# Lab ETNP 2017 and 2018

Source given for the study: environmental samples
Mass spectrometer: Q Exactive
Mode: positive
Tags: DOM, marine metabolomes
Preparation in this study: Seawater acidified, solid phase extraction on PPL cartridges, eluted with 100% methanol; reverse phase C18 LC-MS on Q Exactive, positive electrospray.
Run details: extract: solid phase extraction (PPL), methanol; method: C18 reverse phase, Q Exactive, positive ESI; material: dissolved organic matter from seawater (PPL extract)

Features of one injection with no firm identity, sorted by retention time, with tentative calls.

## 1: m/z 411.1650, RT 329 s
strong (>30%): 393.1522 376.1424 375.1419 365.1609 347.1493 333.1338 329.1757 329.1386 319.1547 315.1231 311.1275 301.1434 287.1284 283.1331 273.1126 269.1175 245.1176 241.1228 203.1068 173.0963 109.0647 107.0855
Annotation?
[M+H]+ of C20H26O9; probably Bruceine D, CC1=CC(=O)C(O)C2(C)C1CC1OC(=O)C(O)C3(O)C4(C)OCC13C2C(O)C4O or a near isomer. Confidence 0.71.
Annotated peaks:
  107.0855: C8H11+
  109.0647: C7H9O+
  173.0963: C12H13O+
  203.1068: C13H15O2+
  241.1228: C16H17O2+ loss of C4H10O7
  245.1176: C15H17O3+ loss of C5H10O6
  269.1175: C17H17O3+ loss of C3H10O6
  273.1126: C16H17O4+ loss of C4H10O5
  283.1331: C18H19O3+ loss of C2H8O6
  287.1284: C17H19O4+ loss of C3H8O5
  301.1434: C18H21O4+ loss of C2H6O5
  311.1275: C19H19O4+ loss of CH8O5
  315.1231: C18H19O5+ loss of C2H8O4
  319.1547: C18H23O5+ loss of C2H4O4
  329.1386: C19H21O5+ loss of CH6O4
  333.1338: C18H21O6+ loss of C2H6O3
  347.1493: C19H23O6+ loss of CH2O2 + H2O

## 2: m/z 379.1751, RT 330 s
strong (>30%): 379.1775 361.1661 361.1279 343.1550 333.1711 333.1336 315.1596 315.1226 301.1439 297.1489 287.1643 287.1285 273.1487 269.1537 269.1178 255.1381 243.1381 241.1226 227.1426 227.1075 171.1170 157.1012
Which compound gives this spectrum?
Likely formula C20H26O7 ([M+H]+, ion C20H27O7+). Confidence 0.93.
Annotated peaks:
  157.1012: C12H13+
  171.1170: C13H15+
  227.1075: C15H15O2+ loss of C5H12O5
  227.1426: C16H19O+ loss of C4H8O6
  241.1226: C16H17O2+ loss of C4H10O5
  243.1381: C16H19O2+ loss of C4H8O5
  255.1381: C17H19O2+ loss of C3H8O5
  269.1178: C17H17O3+ loss of C3H10O4
  269.1537: C18H21O2+ loss of C2H6O5
  273.1487: C17H21O3+ loss of C3H6O4
  287.1285: C17H19O4+ loss of C3H8O3
  287.1643: C18H23O3+ loss of C2H4O4
  297.1489: C19H21O3+ loss of CH6O4
  301.1439: C18H21O4+ loss of C2H6O3
  315.1226: C18H19O5+ loss of C2H8O2
  315.1596: C19H23O4+ loss of CH2O2 + H2O
  333.1336: C18H21O6+ loss of C2H6O
  343.1550: C20H23O5+ loss of 2 H2O
  379.1775: C20H27O7+ (precursor)

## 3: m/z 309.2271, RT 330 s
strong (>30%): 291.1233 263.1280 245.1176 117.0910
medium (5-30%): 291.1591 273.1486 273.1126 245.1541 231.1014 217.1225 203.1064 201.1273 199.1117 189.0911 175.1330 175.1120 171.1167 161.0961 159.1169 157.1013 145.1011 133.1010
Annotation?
Likely formula C15H32O6 ([M+H]+, ion C15H33O6+). Much of the strong signal is not assigned to this ion.

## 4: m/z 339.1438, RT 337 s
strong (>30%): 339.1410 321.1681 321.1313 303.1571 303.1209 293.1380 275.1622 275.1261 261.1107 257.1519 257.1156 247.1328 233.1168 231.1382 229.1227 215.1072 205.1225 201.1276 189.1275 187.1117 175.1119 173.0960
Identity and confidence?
Mass differences fit CH2O2 to 293.1380.

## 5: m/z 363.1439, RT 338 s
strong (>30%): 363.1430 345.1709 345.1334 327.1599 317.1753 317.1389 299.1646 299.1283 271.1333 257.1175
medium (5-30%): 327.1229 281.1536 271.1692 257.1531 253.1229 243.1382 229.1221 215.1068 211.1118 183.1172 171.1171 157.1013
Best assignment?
Likely formula C19H22O7 ([M+H]+, ion C19H23O7+). Confidence 0.91.
Annotated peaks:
  157.1013: C12H13+
  171.1171: C13H15+ loss of C6H8O7
  183.1172: C14H15+ loss of C5H8O7
  211.1118: C15H15O+ loss of C4H8O6
  215.1068: C14H15O2+ loss of C5H8O5
  229.1221: C15H17O2+ loss of C4H6O5
  243.1382: C16H19O2+ loss of C3H4O5
  253.1229: C17H17O2+ loss of C2H6O5
  257.1175: C16H17O3+ loss of C3H6O4
  257.1531: C17H21O2+ loss of C2H2O5
  271.1333: C17H19O3+ loss of C2H4O4
  299.1283: C18H19O4+ loss of CH2O2 + H2O
  317.1389: C18H21O5+ loss of CH2O2
  327.1229: C19H19O5+ loss of 2 H2O
  345.1334: C19H21O6+ loss of H2O
  363.1430: C19H23O7+ (precursor)

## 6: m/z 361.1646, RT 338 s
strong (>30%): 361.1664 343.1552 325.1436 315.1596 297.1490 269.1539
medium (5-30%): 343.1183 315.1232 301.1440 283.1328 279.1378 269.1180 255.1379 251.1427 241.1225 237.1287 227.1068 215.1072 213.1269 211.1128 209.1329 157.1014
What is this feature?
Likely formula C20H24O6 ([M+H]+, ion C20H25O6+). Confidence 0.85.
Annotated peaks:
  157.1014: C12H13+
  209.1329: C16H17+ loss of C4H8O6
  211.1128: C15H15O+ loss of C5H10O5
  213.1269: C15H17O+ loss of C5H8O5
  215.1072: C14H15O2+ loss of C6H10O4
  227.1068: C15H15O2+ loss of C5H10O4
  241.1225: C16H17O2+ loss of C4H8O4
  251.1427: C18H19O+ loss of C2H6O5
  255.1379: C17H19O2+ loss of C3H6O4
  269.1180: C17H17O3+ loss of C3H8O3
  269.1539: C18H21O2+ loss of C2H4O4
  279.1378: C19H19O2+ loss of CH6O4
  283.1328: C18H19O3+ loss of C2H6O3
  297.1490: C19H21O3+ loss of CH2O2 + H2O
  301.1440: C18H21O4+ loss of C2H4O2
  315.1232: C18H19O5+ loss of C2H6O
  315.1596: C19H23O4+ loss of CH2O2
  325.1436: C20H21O4+ loss of 2 H2O
  361.1664: C20H25O6+ (precursor)

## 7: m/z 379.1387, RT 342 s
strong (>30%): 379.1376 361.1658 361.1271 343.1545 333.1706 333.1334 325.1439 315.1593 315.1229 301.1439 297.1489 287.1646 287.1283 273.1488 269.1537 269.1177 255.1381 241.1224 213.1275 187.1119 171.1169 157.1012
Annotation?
Best ion formula, uncertain: C19H23O8+. Confidence 0.55.
Annotated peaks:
  157.1012: C12H13+
  171.1169: C13H15+
  187.1119: C13H15O+ loss of C6H8O7
  213.1275: C15H17O+ loss of C4H6O7
  241.1224: C16H17O2+ loss of C3H6O6
  255.1381: C17H19O2+ loss of C2H4O6
  269.1177: C17H17O3+ loss of C2H6O5
  273.1488: C17H21O3+ loss of C2H2O5
  287.1283: C17H19O4+ loss of C2H4O4
  301.1439: C18H21O4+ loss of CH2O4
  315.1229: C18H19O5+ loss of CH2O2 + H2O
  333.1334: C18H21O6+ loss of CH2O2
  379.1376: C19H23O8+ (precursor)

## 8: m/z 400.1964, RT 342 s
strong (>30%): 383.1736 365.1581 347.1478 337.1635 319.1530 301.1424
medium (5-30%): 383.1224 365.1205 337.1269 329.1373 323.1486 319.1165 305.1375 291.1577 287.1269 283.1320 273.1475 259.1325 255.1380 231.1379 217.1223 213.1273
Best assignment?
Likely formula C19H26O8 ([M+NH4]+, ion C19H30NO8+).

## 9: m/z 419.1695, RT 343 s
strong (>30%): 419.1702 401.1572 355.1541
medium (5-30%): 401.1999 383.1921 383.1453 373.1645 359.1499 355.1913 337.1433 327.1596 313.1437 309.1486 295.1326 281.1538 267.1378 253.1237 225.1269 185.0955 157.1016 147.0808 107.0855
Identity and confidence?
The ion is C22H27O8+. Confidence 0.93.
Annotated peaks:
  107.0855: C8H11+
  147.0808: C10H11O+
  157.1016: C12H13+
  185.0955: C13H13O+
  225.1269: C16H17O+ loss of C6H10O7
  267.1378: C18H19O2+ loss of C4H8O6
  281.1538: C19H21O2+ loss of C3H6O6
  295.1326: C19H19O3+ loss of C3H8O5
  309.1486: C20H21O3+ loss of C2H6O5
  313.1437: C19H21O4+ loss of C3H6O4
  327.1596: C20H23O4+ loss of C2H4O4
  337.1433: C21H21O4+ loss of CH6O4
  355.1541: C21H23O5+ loss of CH2O2 + H2O
  359.1499: C20H23O6+ loss of C2H4O2
  373.1645: C21H25O6+ loss of CH2O2
  419.1702: C22H27O8+ (precursor)

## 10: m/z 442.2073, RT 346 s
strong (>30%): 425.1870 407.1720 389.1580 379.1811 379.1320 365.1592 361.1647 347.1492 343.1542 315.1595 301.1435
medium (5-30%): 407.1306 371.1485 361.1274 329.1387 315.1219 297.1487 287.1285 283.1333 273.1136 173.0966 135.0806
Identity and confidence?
Likely formula C21H28O9 ([M+NH4]+, ion C21H32NO9+). Confidence 0.96.
Annotated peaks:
  135.0806: C9H11O+
  173.0966: C12H13O+
  283.1333: C18H19O3+ loss of C3H13NO6
  297.1487: C19H21O3+ loss of C2H11NO6
  301.1435: C18H21O4+ loss of C3H11NO5
  315.1219: C18H19O5+ loss of C3H13NO4
  315.1595: C19H23O4+ loss of C2H9NO5
  329.1387: C19H21O5+ loss of C2H11NO4
  343.1542: C20H23O5+ loss of CH9NO4
  347.1492: C19H23O6+ loss of C2H9NO3
  361.1274: C19H21O7+ loss of C2H11NO2
  361.1647: C20H25O6+ loss of CH7NO3
  365.1592: C19H25O7+ loss of C2H7NO2
  371.1485: C21H23O6+ loss of H9NO3

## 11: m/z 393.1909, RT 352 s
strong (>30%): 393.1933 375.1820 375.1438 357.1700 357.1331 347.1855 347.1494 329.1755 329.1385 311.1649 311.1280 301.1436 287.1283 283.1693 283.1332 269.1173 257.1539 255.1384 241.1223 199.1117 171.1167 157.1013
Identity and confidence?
Likely formula C21H28O7 ([M+H]+, ion C21H29O7+). Confidence 0.91.
Annotated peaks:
  157.1013: C12H13+
  171.1167: C13H15+
  199.1117: C14H15O+ loss of C7H14O6
  241.1223: C16H17O2+ loss of C5H12O5
  255.1384: C17H19O2+ loss of C4H10O5
  257.1539: C17H21O2+ loss of C4H8O5
  283.1332: C18H19O3+ loss of C3H10O4
  283.1693: C19H23O2+ loss of C2H6O5
  287.1283: C17H19O4+ loss of C4H10O3
  301.1436: C18H21O4+ loss of C3H8O3
  311.1280: C19H19O4+ loss of C2H10O3
  311.1649: C20H23O3+ loss of CH6O4
  329.1385: C19H21O5+ loss of C2H8O2
  329.1755: C20H25O4+ loss of CH2O2 + H2O
  347.1494: C19H23O6+ loss of C2H6O
  347.1855: C20H27O5+ loss of CH2O2
  357.1700: C21H25O5+ loss of 2 H2O
  393.1933: C21H29O7+ (precursor)

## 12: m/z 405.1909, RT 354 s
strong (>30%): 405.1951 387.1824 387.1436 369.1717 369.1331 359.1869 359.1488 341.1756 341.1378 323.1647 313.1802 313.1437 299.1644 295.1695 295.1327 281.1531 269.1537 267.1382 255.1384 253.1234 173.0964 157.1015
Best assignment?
Likely formula C22H28O7 ([M+H]+, ion C22H29O7+). Confidence 0.82.
Annotated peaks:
  157.1015: C12H13+
  173.0964: C12H13O+
  253.1234: C17H17O2+ loss of C5H12O5
  255.1384: C17H19O2+ loss of C5H10O5
  267.1382: C18H19O2+ loss of C4H10O5
  269.1537: C18H21O2+ loss of C4H8O5
  281.1531: C19H21O2+ loss of C3H8O5
  295.1327: C19H19O3+ loss of C3H10O4
  295.1695: C20H23O2+ loss of C2H6O5
  299.1644: C19H23O3+ loss of C3H6O4
  313.1437: C19H21O4+ loss of C3H8O3
  313.1802: C20H25O3+ loss of C2H4O4
  323.1647: C21H23O3+ loss of CH6O4
  341.1378: C20H21O5+ loss of C2H8O2
  341.1756: C21H25O4+ loss of CH2O2 + H2O
  359.1488: C20H23O6+ loss of C2H6O
  405.1951: C22H29O7+ (precursor)

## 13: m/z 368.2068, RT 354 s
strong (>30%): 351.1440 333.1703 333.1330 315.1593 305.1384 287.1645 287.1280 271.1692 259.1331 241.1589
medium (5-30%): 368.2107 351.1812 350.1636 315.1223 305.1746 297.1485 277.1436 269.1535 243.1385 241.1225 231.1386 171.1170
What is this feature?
Likely formula C19H26O6 ([M+NH4]+, ion C19H30NO6+). Confidence 1.00.
Annotated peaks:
  171.1170: C13H15+ loss of C6H15NO6
  231.1386: C15H19O2+ loss of C4H11NO4
  241.1225: C16H17O2+ loss of C3H13NO4
  241.1589: C17H21O+ loss of C2H9NO5
  243.1385: C16H19O2+ loss of C3H11NO4
  259.1331: C16H19O3+ loss of C3H11NO3
  269.1535: C18H21O2+ loss of CH9NO4
  271.1692: C18H23O2+ loss of CH7NO4
  277.1436: C16H21O4+ loss of C3H9NO2
  287.1280: C17H19O4+ loss of C2H11NO2
  287.1645: C18H23O3+ loss of CH7NO3
  297.1485: C19H21O3+ loss of H9NO3
  305.1384: C17H21O5+ loss of C2H9NO
  305.1746: C18H25O4+ loss of CH5NO2
  315.1593: C19H23O4+ loss of 2 H2O + NH3
  333.1703: C19H25O5+ loss of H2O + NH3
  351.1812: C19H27O6+ loss of NH3
  368.2107: C19H30NO6+ (precursor)

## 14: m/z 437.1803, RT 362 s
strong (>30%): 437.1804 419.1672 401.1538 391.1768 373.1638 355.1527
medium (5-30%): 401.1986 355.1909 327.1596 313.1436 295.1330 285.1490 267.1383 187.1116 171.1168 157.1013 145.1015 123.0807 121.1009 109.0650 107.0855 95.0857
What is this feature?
Likely formula C22H28O9 ([M+H]+, ion C22H29O9+). Confidence 0.87.
Annotated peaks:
  95.0857: C7H11+
  107.0855: C8H11+
  109.0650: C7H9O+
  121.1009: C9H13+
  123.0807: C8H11O+
  145.1015: C11H13+
  157.1013: C12H13+
  171.1168: C13H15+
  187.1116: C13H15O+
  267.1383: C18H19O2+ loss of C4H10O7
  285.1490: C18H21O3+ loss of C4H8O6
  295.1330: C19H19O3+ loss of C3H10O6
  313.1436: C19H21O4+ loss of C3H8O5
  327.1596: C20H23O4+ loss of C2H6O5
  373.1638: C21H25O6+ loss of CH2O2 + H2O
  437.1804: C22H29O9+ (precursor)

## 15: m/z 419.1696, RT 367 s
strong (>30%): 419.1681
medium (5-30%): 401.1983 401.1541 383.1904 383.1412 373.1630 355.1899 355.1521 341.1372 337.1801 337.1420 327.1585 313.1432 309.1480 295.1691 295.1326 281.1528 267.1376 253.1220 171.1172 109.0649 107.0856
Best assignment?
Best ion formula, uncertain: C22H27O8+. Confidence 0.73.
Annotated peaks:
  107.0856: C8H11+
  109.0649: C7H9O+
  171.1172: C13H15+
  253.1220: C17H17O2+ loss of C5H10O6
  267.1376: C18H19O2+ loss of C4H8O6
  281.1528: C19H21O2+ loss of C3H6O6
  295.1326: C19H19O3+ loss of C3H8O5
  295.1691: C20H23O2+ loss of C2H4O6
  309.1480: C20H21O3+ loss of C2H6O5
  313.1432: C19H21O4+ loss of C3H6O4
  327.1585: C20H23O4+ loss of C2H4O4
  419.1681: C22H27O8+ (precursor)

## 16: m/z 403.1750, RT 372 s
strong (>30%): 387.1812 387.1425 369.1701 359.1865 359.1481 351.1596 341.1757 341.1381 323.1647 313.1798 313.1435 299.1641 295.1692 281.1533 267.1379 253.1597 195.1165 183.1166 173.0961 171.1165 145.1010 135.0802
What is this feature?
Likely metal adduct ion. Confidence 0.76.

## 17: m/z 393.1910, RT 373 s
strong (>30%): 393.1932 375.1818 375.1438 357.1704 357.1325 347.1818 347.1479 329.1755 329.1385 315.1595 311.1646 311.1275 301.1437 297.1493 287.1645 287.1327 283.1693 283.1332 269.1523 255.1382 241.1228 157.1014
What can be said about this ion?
Likely formula C21H28O7 ([M+H]+, ion C21H29O7+). Confidence 0.89.
Annotated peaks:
  157.1014: C12H13+
  241.1228: C16H17O2+ loss of C5H12O5
  255.1382: C17H19O2+ loss of C4H10O5
  283.1332: C18H19O3+ loss of C3H10O4
  283.1693: C19H23O2+ loss of C2H6O5
  287.1645: C18H23O3+ loss of C3H6O4
  297.1493: C19H21O3+ loss of C2H8O4
  301.1437: C18H21O4+ loss of C3H8O3
  311.1275: C19H19O4+ loss of C2H10O3
  311.1646: C20H23O3+ loss of CH6O4
  315.1595: C19H23O4+ loss of C2H6O3
  329.1385: C19H21O5+ loss of C2H8O2
  329.1755: C20H25O4+ loss of CH2O2 + H2O
  357.1704: C21H25O5+ loss of 2 H2O
  393.1932: C21H29O7+ (precursor)

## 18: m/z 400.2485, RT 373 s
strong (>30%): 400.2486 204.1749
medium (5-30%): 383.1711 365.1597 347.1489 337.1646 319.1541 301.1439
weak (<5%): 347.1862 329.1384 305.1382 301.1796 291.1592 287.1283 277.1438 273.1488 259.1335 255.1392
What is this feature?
Ranked ion formulas (unconfirmed): C24H34NO4+ (54% of fragment height).

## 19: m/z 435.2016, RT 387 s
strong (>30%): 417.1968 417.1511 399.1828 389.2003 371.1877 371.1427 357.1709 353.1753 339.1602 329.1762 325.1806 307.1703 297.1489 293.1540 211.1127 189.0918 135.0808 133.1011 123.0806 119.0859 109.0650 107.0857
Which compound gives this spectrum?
The ion is C23H31O8+. Confidence 0.95.
Annotated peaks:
  107.0857: C8H11+
  109.0650: C7H9O+
  119.0859: C9H11+
  123.0806: C8H11O+
  133.1011: C10H13+
  135.0808: C9H11O+
  189.0918: C12H13O2+
  211.1127: C15H15O+
  293.1540: C20H21O2+ loss of C3H10O6
  297.1489: C19H21O3+ loss of C4H10O5
  307.1703: C21H23O2+ loss of C2H8O6
  325.1806: C21H25O3+ loss of C2H6O5
  339.1602: C21H23O4+ loss of C2H8O4
  353.1753: C22H25O4+ loss of CH6O4

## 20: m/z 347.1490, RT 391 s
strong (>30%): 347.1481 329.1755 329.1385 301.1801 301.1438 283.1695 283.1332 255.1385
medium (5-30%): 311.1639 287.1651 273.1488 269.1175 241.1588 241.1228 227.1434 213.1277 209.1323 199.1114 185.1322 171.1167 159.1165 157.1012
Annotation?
Likely formula C19H22O6 ([M+H]+, ion C19H23O6+). Confidence 0.78.
Annotated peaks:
  157.1012: C12H13+ loss of C7H10O6
  159.1165: C12H15+ loss of C7H8O6
  171.1167: C13H15+ loss of C6H8O6
  185.1322: C14H17+ loss of C5H6O6
  199.1114: C14H15O+ loss of C5H8O5
  209.1323: C16H17+ loss of C3H6O6
  213.1277: C15H17O+ loss of C4H6O5
  227.1434: C16H19O+ loss of C3H4O5
  241.1228: C16H17O2+ loss of C3H6O4
  241.1588: C17H21O+ loss of C2H2O5
  255.1385: C17H19O2+ loss of C2H4O4
  269.1175: C17H17O3+ loss of C2H6O3
  273.1488: C17H21O3+ loss of C2H2O3
  283.1332: C18H19O3+ loss of CH2O2 + H2O
  301.1438: C18H21O4+ loss of CH2O2
  329.1385: C19H21O5+ loss of H2O
  347.1481: C19H23O6+ (precursor)
Candidates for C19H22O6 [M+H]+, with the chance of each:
  Gibberellic acid, C=C1CC23CC1(O)CCC2C12C=CC(O)C(C)(C(=O)O1)C2C3C(=O)O 17%
  Ponalactone A, CC(C)C1OC(=O)C=C2C1=CC1OC(=O)C3(C)C(O)C4OC4C2(C)C13 6%
  something else 77%

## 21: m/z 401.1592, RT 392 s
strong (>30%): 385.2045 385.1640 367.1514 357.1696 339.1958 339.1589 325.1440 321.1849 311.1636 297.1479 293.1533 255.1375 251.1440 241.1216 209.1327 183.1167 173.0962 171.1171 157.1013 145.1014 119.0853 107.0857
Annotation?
Mass differences fit CO2 to 357.1696. Ranked ion formulas (unconfirmed): C22H25O7+ (76% of fragment height). Top candidate: [M+H]+ of C22H24O7. If C22H25O7+: assigned ions: 357.1696 C21H25O5+, 339.1589 C21H23O4+, 325.1440 C20H21O4+, 311.1636 C20H23O3+, 297.1479 C19H21O3+, 293.1533 C20H21O2+, 255.1375 C17H19O2+, 251.1440 C18H19O+, 241.1216 C16H17O2+, 209.1327 C16H17+, 183.1167 C14H15+, 173.0962 C12H13O+, 171.1171 C13H15+, 157.1013 C12H13+, 145.1014 C11H13+, 119.0853 C9H11+, 107.0857 C8H11+.

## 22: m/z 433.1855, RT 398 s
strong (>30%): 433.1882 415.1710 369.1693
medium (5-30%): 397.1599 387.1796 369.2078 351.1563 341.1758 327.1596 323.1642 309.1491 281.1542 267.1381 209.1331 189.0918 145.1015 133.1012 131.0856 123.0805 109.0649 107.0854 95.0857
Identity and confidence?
Likely formula C23H28O8 ([M+H]+, ion C23H29O8+). Confidence 0.74.
Annotated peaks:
  95.0857: C7H11+
  107.0854: C8H11+
  109.0649: C7H9O+
  123.0805: C8H11O+
  131.0856: C10H11+
  133.1012: C10H13+
  145.1015: C11H13+
  189.0918: C12H13O2+
  209.1331: C16H17+
  267.1381: C18H19O2+ loss of C5H10O6
  281.1542: C19H21O2+ loss of C4H8O6
  309.1491: C20H21O3+ loss of C3H8O5
  323.1642: C21H23O3+ loss of C2H6O5
  327.1596: C20H23O4+ loss of C3H6O4
  341.1758: C21H25O4+ loss of C2H4O4
  369.1693: C22H25O5+ loss of CH2O2 + H2O
  387.1796: C22H27O6+ loss of CH2O2
  433.1882: C23H29O8+ (precursor)
